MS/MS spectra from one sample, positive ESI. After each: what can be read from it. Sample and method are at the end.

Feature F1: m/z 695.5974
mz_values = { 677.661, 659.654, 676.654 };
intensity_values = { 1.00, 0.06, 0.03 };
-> Likely inorganic or metal-containing ion. Elutes at 8.5 min.

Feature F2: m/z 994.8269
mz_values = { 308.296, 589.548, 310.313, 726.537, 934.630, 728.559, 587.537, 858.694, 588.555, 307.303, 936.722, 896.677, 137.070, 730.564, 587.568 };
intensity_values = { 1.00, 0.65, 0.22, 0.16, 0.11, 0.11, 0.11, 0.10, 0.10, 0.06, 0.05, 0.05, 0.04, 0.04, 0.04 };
label = ["C20H38NO+", "", "", "C41H77NO7P+", "", "C41H79NO7P+", "C39H71O3+", "C49H97NO8P+", "C35H74NO5+", "", "", "", "", "", ""]
-> Ion C59H113NO8P+, likely [M+H]+ of C59H112NO8P; structure open. Class: Glycerophospholipids. Elutes at 9.0 min.
Chance of each structure for C59H112NO8P [M+H]+: CCCCCCCCC=CCCCCCCCCOCC(COP(=O)(O)OCCNC(=O)CCCCCCCC=CCCCCCCCC)OC(=O)CCCCCCCC=CCCCCCCCC: 0.30 | not listed: 0.70

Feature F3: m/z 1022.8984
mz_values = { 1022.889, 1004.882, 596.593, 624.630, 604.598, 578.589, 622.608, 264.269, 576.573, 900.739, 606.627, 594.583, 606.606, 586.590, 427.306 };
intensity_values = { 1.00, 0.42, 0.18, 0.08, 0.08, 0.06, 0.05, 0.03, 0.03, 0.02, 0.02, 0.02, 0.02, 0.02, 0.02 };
label = ["C62H120NO9+ precursor", "C62H118NO8+ (loss of H2O)", "C38H78NO3+", "C40H82NO3+", "C40H78NO2+", "C38H76NO2+", "C40H80NO3+", "C18H34N+", "C38H74NO2+", "", "", "C38H76NO3+", "", "C40H76NO+", ""]
-> A weak lead: HexCer 56:2;O3, C62H119NO9, [M+H]+. Elutes at 9.8 min.

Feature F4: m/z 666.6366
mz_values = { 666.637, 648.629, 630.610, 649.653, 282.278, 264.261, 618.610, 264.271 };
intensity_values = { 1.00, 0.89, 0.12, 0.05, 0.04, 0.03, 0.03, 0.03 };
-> Mass differences fit H2O to 648.629. Candidate ion formulas, none certain: C42H84NO4+ (39% of fragment height). Top candidate: [M+H]+ of C42H83NO4. Assuming C42H84NO4+: fragments: 648.629 C42H82NO3+, 282.278 C18H36NO+. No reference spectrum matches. Elutes at 9.9 min.

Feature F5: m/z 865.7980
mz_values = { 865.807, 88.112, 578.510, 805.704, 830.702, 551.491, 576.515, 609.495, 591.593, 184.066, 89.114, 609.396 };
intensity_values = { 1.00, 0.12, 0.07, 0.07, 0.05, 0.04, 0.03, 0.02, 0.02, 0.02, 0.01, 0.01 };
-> Best ion formula, uncertain: C54H106NO6+. What was isolated is the M+1 isotope of that ion. Elutes at 10.2 min.

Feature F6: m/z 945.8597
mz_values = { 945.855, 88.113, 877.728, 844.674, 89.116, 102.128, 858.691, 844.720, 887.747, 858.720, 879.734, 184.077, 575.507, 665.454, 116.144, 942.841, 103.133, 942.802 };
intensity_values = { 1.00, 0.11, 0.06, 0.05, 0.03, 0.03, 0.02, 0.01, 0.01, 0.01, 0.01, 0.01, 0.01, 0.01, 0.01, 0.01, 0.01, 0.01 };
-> By mass alone: 116.144 C7H18N+, 102.128 C6H16N+, 88.113 C5H14N+. No confident formula. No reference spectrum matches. Elutes at 10.2 min.

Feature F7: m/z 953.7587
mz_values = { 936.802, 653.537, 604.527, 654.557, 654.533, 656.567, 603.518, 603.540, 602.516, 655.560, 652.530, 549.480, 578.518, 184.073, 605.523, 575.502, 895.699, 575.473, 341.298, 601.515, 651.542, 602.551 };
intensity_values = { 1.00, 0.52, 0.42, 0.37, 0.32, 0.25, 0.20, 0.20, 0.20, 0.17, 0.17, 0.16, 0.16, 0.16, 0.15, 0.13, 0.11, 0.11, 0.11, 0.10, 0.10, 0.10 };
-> The ion is C61H102NaO6+. Another ion of the same compound would help confirm this. Elutes at 10.4 min.

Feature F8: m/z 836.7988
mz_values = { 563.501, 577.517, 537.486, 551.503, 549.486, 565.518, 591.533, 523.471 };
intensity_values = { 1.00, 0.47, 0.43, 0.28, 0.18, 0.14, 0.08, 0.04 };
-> Best ion formula, uncertain: C53H106NO5+. Elutes at 10.5 min.

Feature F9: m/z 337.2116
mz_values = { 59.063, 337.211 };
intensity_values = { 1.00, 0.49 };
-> Best ion formula, uncertain: C18H29N2O4+. Some main peaks are unassigned, so the spectrum may be mixed. Elutes at 10.8 min.

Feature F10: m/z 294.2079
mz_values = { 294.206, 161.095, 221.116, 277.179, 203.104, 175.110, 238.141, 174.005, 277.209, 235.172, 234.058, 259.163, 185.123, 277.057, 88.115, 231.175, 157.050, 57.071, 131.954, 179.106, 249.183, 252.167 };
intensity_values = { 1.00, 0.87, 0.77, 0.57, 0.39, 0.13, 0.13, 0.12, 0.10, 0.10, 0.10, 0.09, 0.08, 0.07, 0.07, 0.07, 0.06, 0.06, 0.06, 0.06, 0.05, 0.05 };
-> Candidate ion formulas, none certain: C17H28NO3+ (47% of fragment height). Assuming C17H28NO3+: fragment formulas: 277.179 C17H25O3+, 249.183 C16H25O2+, 231.175 C16H23O+, 221.116 C13H17O3+, 179.106 C11H15O2+, 175.110 C12H15O+, 161.095 C11H13O+. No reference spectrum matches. Elutes at 11.8 min.

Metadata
Species: Mus musculus
Study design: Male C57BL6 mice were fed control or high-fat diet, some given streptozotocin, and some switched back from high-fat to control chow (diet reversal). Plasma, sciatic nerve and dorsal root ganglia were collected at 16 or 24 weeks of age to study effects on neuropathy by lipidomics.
Sample: material: sciatic nerve; strain: C57BL/6; time: 16 weeks of age; treatment: control diet
Title: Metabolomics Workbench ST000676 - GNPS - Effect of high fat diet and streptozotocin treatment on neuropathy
